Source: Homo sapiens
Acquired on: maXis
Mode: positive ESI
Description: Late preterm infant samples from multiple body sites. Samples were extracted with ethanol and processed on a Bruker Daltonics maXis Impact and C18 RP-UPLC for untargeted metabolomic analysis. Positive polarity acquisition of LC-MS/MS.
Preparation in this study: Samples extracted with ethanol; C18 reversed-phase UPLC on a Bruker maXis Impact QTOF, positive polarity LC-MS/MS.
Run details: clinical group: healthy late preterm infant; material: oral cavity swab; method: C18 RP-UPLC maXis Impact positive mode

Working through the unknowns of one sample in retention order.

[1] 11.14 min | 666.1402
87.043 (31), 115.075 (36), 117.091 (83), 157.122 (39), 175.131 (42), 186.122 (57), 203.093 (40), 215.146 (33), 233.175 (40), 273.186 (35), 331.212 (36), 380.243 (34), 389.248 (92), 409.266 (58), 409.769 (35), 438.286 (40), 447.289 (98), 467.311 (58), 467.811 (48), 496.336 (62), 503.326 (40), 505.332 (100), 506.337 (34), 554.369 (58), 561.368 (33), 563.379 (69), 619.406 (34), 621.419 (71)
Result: Fragments with one fitting formula: 157.122 C9H17O2+, 117.091 C6H13O2+, 115.075 C6H11O2+.

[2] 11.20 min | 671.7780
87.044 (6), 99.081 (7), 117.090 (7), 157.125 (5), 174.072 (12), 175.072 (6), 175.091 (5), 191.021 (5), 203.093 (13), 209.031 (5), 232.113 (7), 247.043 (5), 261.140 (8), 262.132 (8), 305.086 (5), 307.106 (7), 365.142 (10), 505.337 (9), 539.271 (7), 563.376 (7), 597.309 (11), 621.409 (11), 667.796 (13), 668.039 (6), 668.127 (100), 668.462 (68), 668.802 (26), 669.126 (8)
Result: Fragments with one fitting formula: 99.081 C6H11O+, 87.044 C4H7O2+.

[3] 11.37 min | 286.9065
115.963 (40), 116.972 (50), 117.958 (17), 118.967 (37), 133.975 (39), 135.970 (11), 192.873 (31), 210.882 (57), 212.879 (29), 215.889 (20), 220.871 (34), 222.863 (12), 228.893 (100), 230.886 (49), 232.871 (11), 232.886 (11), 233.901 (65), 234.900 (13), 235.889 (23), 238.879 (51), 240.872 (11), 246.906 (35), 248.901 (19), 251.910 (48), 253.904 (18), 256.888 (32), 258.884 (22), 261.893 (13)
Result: Likely inorganic or metal-containing ion. Confidence 0.80.

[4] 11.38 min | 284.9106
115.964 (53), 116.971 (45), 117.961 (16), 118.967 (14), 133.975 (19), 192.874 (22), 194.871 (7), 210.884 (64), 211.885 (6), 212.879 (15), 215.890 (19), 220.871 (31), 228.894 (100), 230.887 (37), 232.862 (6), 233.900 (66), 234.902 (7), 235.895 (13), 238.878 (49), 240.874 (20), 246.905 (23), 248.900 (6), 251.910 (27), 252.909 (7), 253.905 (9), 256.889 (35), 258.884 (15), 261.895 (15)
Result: Likely inorganic or metal-containing ion. Confidence 0.80.

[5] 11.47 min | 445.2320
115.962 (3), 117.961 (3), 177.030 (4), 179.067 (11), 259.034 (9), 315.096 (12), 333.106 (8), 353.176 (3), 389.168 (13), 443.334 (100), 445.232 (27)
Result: Best ion formula, uncertain: C20H39NaO7P+. Some main peaks are unassigned, so the spectrum may be mixed.

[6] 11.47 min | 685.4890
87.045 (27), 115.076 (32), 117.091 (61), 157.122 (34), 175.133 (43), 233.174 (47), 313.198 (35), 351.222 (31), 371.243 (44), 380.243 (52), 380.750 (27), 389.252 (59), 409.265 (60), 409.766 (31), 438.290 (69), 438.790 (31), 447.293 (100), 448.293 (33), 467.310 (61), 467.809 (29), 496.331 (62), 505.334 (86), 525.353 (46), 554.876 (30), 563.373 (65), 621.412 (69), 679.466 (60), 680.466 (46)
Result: Fragments with one fitting formula: 117.091 C6H13O2+, 115.076 C6H11O2+.

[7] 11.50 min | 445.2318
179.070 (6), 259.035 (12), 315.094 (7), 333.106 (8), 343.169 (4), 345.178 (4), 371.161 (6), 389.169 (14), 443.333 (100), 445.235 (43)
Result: Best ion formula, uncertain: C20H39NaO7P+. Some main peaks are unassigned, so the spectrum may be mixed.

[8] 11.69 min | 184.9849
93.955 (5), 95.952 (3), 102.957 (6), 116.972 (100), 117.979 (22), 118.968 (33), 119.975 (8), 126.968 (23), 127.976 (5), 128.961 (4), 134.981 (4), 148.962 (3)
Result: Likely inorganic or metal-containing ion. Confidence 0.80.

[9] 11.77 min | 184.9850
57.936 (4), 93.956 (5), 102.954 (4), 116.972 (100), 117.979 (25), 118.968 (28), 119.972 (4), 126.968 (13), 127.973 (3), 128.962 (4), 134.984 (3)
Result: Likely inorganic or metal-containing ion. Confidence 0.80.

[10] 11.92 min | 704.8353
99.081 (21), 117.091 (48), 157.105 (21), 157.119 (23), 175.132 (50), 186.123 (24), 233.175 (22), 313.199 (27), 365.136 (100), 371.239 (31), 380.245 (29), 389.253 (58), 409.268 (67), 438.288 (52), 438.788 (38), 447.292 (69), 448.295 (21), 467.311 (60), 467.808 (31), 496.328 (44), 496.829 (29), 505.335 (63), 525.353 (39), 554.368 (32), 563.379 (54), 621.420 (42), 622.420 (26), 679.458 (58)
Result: Fragments with one fitting formula: 117.091 C6H13O2+.

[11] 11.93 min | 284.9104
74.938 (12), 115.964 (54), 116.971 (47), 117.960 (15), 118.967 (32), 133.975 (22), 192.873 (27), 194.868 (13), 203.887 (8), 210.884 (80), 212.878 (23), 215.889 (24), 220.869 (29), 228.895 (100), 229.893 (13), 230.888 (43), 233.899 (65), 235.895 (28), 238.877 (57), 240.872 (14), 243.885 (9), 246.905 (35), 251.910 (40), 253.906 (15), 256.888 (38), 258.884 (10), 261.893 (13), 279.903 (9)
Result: Likely inorganic or metal-containing ion. Confidence 0.80.

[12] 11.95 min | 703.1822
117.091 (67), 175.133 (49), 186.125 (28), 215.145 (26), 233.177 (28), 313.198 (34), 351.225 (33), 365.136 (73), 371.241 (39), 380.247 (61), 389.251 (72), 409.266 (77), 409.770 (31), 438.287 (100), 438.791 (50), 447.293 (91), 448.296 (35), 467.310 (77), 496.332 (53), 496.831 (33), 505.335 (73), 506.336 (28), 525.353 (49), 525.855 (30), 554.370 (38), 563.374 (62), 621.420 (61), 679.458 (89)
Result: Fragments with one fitting formula: 117.091 C6H13O2+.

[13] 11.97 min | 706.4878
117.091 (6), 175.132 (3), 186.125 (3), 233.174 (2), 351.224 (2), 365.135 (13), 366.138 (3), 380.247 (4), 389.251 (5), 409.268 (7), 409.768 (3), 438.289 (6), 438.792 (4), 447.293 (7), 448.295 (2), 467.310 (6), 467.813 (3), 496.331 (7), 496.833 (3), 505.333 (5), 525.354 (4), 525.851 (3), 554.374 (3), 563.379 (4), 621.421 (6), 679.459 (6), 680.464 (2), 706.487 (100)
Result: Fragments with one fitting formula: 117.091 C6H13O2+.

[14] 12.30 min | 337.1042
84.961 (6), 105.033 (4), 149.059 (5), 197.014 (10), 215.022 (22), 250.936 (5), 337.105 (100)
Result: Best ion formula, uncertain: C18H18NaO5+. A better scan would help confirm this.
